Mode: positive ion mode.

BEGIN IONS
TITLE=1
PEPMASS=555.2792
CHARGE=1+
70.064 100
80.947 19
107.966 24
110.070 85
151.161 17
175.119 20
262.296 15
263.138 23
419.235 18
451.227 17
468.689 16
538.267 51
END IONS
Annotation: Small ions: 110.070 C5H8N3+, 70.064 C4H8N+. Commonly read as 110.070 (histidine immonium), 70.064 (proline immonium), though other structures fit. Observed at 12.0 min.

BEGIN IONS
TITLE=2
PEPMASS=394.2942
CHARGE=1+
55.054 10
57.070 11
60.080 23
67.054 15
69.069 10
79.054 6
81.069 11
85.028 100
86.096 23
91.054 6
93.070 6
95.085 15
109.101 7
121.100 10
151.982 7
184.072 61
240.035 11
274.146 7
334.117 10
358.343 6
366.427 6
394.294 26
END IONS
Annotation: Small ions: 121.100 C9H13+, 109.101 C8H13+, 95.085 C7H11+, 91.054 C7H7+, 86.096 C5H12N+, 85.028 C4H5O2+, 81.069 C6H9+, 79.054 C6H7+, 69.069 C5H9+, 67.054 C5H7+, 60.080 C3H10N+, 57.070 C4H9+, 55.054 C4H7+. Commonly read as 85.028 (the acylcarnitine marker), though other structures fit. Observed at 12.4 min.

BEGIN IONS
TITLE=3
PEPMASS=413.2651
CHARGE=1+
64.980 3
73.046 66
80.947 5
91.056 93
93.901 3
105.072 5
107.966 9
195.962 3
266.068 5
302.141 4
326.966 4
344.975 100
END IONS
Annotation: Ion formula probably C24H38NaO4+. This scan alone may not settle the call. Much of the strong signal is not assigned to this ion. Observed at 10.0 min.

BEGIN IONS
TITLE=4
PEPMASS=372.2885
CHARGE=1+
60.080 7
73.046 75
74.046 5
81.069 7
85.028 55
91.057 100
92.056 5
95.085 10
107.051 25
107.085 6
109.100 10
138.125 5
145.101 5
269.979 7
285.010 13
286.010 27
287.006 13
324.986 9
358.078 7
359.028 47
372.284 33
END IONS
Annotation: Small ions: 145.101 C11H13+, 109.100 C8H13+, 107.085 C8H11+, 95.085 C7H11+, 85.028 C4H5O2+, 81.069 C6H9+, 60.080 C3H10N+. Commonly read as 85.028 (the acylcarnitine marker), though other structures fit. Observed at 12.3 min.

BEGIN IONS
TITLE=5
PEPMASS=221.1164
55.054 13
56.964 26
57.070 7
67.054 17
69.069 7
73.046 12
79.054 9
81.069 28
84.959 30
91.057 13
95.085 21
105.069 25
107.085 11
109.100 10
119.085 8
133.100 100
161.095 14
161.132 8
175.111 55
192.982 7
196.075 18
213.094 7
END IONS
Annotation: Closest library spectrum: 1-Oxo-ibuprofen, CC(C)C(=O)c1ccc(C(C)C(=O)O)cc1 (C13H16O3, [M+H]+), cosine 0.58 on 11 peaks; too weak to name it. Tentative formulas, best first: C13H17O3+, score 0.72. Top candidate: [M+H]+ of C13H16O3. Assuming C13H17O3+: assigned ions: 175.111 C12H15O+, 161.095 C11H13O+, 133.100 C10H13+, 119.085 C9H11+, 109.100 C8H13+, 107.085 C8H11+, 105.069 C8H9+, 95.085 C7H11+, 81.069 C6H9+, 79.054 C6H7+, 69.069 C5H9+, 67.054 C5H7+, 57.070 C4H9+, 55.054 C4H7+. Losses from the precursor: CH2O2 to 175.111, C2H4O2 to 161.095. Observed at 11.4 min.

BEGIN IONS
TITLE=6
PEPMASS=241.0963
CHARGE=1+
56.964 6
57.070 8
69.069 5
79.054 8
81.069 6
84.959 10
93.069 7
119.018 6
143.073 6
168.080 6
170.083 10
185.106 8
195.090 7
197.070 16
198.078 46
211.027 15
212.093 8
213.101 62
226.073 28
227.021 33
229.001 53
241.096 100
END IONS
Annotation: Ion C14H13N2O2+, likely [M+H]+ of C14H12N2O2; structure open. Estimated probability 0.76. Observed at 11.9 min.
Peak assignments: 241.096 = C14H13N2O2+ (precursor) | 226.073 = C13H10N2O2+• | 213.101 = C13H13N2O+ (loss of CO) | 212.093 = C13H12N2O+• | 198.078 = C12H10N2O+• | 197.070 = C12H9N2O+ (loss of C2H4O) | 195.090 = C13H11N2+ (loss of CH2O2) | 185.106 = C12H13N2+ (loss of C2O2) | 170.083 = C11H10N2+• | 168.080 = C12H10N+ (loss of C2H3NO2) | 93.069 = C7H9+ | 81.069 = C6H9+ | 79.054 = C6H7+
Possible structures for C14H12N2O2 [M+H]+ (probability): 2-propan-2-yl-3H-benzo[e]benzimidazole-4,5-dione, CC(C)c1nc2c([nH]1)C(=O)C(=O)c1ccccc1-2, p=0.08 | 1,3-dimethyl-2-oxoperimidine-6-carbaldehyde, CN1C(=O)N(C)c2ccc(C=O)c3cccc1c23, p=0.04 | not listed, p=0.88

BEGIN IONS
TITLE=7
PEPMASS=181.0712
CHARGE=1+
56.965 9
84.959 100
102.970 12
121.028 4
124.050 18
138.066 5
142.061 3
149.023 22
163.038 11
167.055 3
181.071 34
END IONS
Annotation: Ion formula probably C7H9N4O2+. The call may need more than this one scan. Much of the strong signal is not assigned to this ion. Observed at 9.2 min.

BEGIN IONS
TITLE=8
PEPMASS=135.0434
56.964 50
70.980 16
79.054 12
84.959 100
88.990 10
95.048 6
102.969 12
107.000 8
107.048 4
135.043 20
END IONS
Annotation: Probably not a sample metabolite as such: calcium adduct ion, CaC2H11N2O2+. Estimated probability 0.84. Observed at 9.1 min.

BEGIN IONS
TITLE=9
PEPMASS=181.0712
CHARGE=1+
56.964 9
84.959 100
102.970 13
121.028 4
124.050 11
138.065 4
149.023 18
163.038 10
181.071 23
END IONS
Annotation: Ion formula probably C7H9N4O2+. The call may need more than this one scan. Much of the strong signal is not assigned to this ion. Observed at 10.0 min.

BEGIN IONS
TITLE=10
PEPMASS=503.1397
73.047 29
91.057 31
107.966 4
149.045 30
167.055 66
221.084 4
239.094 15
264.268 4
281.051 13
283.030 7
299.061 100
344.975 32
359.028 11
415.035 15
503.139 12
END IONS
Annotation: Small ions: 167.055 C6H7N4O2+, 149.045 C6H5N4O+. Observed at 9.8 min.

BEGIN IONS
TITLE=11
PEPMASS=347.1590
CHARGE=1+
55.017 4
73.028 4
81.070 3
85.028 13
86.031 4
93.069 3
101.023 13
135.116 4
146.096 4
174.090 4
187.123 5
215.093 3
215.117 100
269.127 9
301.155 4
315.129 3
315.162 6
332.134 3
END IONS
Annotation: Ion formula probably C18H23N2O5+. Estimated probability 0.60. Observed at 12.3 min.
Peak assignments: 269.127 = C16H17N2O2+ (loss of C2H6O3) | 215.117 = C13H15N2O+ | 187.123 = C12H15N2+ | 174.090 = C11H12NO+ | 101.023 = C4H5O3+ | 85.028 = C4H5O2+ | 73.028 = C3H5O2+

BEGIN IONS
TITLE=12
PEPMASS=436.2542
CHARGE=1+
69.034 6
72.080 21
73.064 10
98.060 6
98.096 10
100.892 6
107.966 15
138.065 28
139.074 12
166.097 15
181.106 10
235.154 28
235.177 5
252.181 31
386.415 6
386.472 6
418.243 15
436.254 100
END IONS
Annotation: Tentative formulas, best first: C21H34N5O5+, score 0.47. Losses from the precursor: H2O to 418.243. Small ions: 139.074 C8H11O2+, 138.065 C6H8N3O+, 98.096 C6H12N+, 73.064 C4H9O+, 72.080 C4H10N+. Observed at 9.4 min.

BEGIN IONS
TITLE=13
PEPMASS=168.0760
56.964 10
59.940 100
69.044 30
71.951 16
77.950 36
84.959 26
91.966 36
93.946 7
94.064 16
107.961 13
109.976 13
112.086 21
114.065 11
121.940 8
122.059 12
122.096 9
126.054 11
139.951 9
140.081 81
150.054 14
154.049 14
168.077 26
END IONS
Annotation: Ion formula probably C7H10N3O2+. This scan alone may not settle the call. Much of the strong signal is not assigned to this ion. Observed at 12.0 min.

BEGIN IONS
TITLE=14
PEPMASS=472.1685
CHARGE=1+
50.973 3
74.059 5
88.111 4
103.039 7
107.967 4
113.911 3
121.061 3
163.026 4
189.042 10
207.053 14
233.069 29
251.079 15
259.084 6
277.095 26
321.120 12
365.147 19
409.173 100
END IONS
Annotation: Tentative formulas, best first: C19H32NNaO9P+, score 0.17. Small ions: 103.039 C4H7O3+, 74.059 C3H8NO+. Observed at 9.2 min.

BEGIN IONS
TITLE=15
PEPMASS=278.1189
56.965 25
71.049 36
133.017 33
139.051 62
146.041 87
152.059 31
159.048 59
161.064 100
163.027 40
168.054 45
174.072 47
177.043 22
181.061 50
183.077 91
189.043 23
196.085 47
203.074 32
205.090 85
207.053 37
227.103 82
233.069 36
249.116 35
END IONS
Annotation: Small ions: 71.049 C4H7O+. Observed at 10.7 min.

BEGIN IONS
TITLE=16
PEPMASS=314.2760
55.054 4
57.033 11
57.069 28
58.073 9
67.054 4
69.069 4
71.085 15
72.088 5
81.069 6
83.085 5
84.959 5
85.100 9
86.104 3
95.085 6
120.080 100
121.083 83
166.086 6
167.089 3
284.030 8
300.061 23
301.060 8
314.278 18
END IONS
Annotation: Small ions: 95.085 C7H11+, 85.100 C6H13+, 83.085 C6H11+, 81.069 C6H9+, 71.085 C5H11+, 57.069 C4H9+, 57.033 C3H5O+. Observed at 10.5 min.

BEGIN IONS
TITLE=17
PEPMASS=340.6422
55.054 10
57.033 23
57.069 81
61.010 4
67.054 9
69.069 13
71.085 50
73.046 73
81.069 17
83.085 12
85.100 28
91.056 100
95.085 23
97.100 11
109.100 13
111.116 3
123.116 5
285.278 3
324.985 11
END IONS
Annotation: Small ions: 109.100 C8H13+, 97.100 C7H13+, 95.085 C7H11+, 85.100 C6H13+, 83.085 C6H11+, 81.069 C6H9+, 71.085 C5H11+, 69.069 C5H9+, 67.054 C5H7+, 57.069 C4H9+, 57.033 C3H5O+, 55.054 C4H7+. Observed at 9.6 min.

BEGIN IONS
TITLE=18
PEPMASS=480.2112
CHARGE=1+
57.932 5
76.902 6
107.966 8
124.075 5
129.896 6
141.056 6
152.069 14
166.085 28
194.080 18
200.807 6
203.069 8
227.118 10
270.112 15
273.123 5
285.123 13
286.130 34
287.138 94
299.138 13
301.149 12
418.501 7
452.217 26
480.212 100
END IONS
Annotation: Ion C26H30N3O6+, likely [M+H]+ of C26H29N3O6; structure open. Likely class: Tetrapyrroles and derivatives. Estimated probability 0.88. Observed at 11.3 min.
Peak assignments: 480.212 = C26H30N3O6+ (precursor) | 301.149 = C14H23NO6+• | 299.138 = C17H19N2O3+ | 287.138 = C16H19N2O3+ | 286.130 = C16H18N2O3+• | 203.069 = C12H11O3+ | 194.080 = C10H12NO3+ | 166.085 = C9H12NO2+ | 152.069 = C8H10NO2+ | 124.075 = C7H10NO+
Possible structures for C26H29N3O6 [M+H]+ (probability): C=CC1=C(C)C(=O)NC1=Cc1[nH]c(Cc2[nH]c(C=O)c(C)c2CCC(=O)O)c(CCC(=O)O)c1C, p=0.33 | C=CC1=C(C)C(=Cc2[nH]c(Cc3[nH]c(C=O)c(C)c3CCC(=O)O)c(CCC(=O)O)c2C)NC1=O, p=0.20 | not listed, p=0.47

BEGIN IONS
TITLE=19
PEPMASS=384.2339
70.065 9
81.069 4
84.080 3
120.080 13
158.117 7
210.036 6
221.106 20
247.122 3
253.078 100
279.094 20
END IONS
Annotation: Small ions: 158.117 C8H16NO2+, 120.080 C8H10N+, 70.065 C4H8N+. Observed at 12.2 min.

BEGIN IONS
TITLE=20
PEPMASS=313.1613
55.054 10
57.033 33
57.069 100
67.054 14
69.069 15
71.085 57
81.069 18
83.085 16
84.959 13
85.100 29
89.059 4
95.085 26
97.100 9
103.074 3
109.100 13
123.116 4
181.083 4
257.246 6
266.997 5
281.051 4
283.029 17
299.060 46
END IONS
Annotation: Ion formula probably C14H26NaO6+. The call may need more than this one scan. Estimated probability 0.64. Observed at 10.2 min.
Peak assignments: 181.083 = C8H14NaO3+ | 123.116 = C9H15+ | 109.100 = C8H13+ | 97.100 = C7H13+ | 95.085 = C7H11+ | 89.059 = C4H9O2+ | 85.100 = C6H13+ | 83.085 = C6H11+ | 81.069 = C6H9+ | 71.085 = C5H11+ | 69.069 = C5H9+ | 67.054 = C5H7+ | 57.069 = C4H9+ | 57.033 = C3H5O+ | 55.054 = C4H7+

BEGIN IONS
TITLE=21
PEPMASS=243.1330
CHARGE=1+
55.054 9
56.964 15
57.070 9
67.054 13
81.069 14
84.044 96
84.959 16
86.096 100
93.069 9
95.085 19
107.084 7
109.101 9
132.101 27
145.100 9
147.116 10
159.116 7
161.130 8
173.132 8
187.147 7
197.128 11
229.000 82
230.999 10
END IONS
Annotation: Ion C11H19N2O4+, likely [M+H]+ of C11H18N2O4; structure open. Estimated probability 0.81. Observed at 9.2 min.
Peak assignments: 132.101 = C6H14NO2+ | 109.101 = C8H13+ | 107.084 = C8H11+ | 95.085 = C7H11+ | 93.069 = C7H9+ | 86.096 = C5H12N+ | 84.044 = C4H6NO+ | 81.069 = C6H9+ | 67.054 = C5H7+ | 57.070 = C4H9+ | 55.054 = C4H7+
Possible structures for C11H18N2O4 [M+H]+ (probability): Pyroglutamylleucine, CC(C)CC(NC(=O)C1CCC(=O)N1)C(=O)O, p=0.14 | PyroglutamylIsoleucine, CCC(C)C(NC(=O)C1CCC(=O)N1)C(=O)O, p=0.08 | CC=C(NC=O)C(=O)NC(CC(C)C)C(=O)O (in silico), p=0.03 | C=C(NC(C)=O)C(=O)NC(CC(C)C)C(=O)O (in silico), p=0.03 | not listed, p=0.72

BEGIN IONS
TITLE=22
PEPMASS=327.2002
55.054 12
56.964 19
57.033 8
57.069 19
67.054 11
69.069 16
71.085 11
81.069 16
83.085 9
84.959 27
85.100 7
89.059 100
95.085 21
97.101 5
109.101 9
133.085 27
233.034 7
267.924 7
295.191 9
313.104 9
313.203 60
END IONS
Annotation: [M+H]+ of C14H30O8; best candidate, uncertain: heptaethylene glycol, OCCOCCOCCOCCOCCOCCOCCO. Estimated probability 0.67. Observed at 9.8 min.
Peak assignments: 133.085 = C6H13O3+ | 109.101 = C8H13+ | 97.101 = C7H13+ | 95.085 = C7H11+ | 89.059 = C4H9O2+ | 85.100 = C6H13+ | 83.085 = C6H11+ | 81.069 = C6H9+ | 71.085 = C5H11+ | 69.069 = C5H9+ | 67.054 = C5H7+ | 57.069 = C4H9+ | 57.033 = C3H5O+ | 55.054 = C4H7+
Possible structures for C14H30O8 [M+H]+ (probability): heptaethylene glycol, OCCOCCOCCOCCOCCOCCOCCO, p=0.67 | not listed, p=0.33

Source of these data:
Species: Homo sapiens
Instrument: Orbitrap Fusion Lumos
Study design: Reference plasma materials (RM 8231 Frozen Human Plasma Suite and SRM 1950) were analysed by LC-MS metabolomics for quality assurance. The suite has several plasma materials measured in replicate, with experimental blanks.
Material: plasma (NIST RM 8231 suite)
Extract: cold ethanol protein precipitation
Method: C18 HSS T3, positive mode
Group: suite 2 material C
Title: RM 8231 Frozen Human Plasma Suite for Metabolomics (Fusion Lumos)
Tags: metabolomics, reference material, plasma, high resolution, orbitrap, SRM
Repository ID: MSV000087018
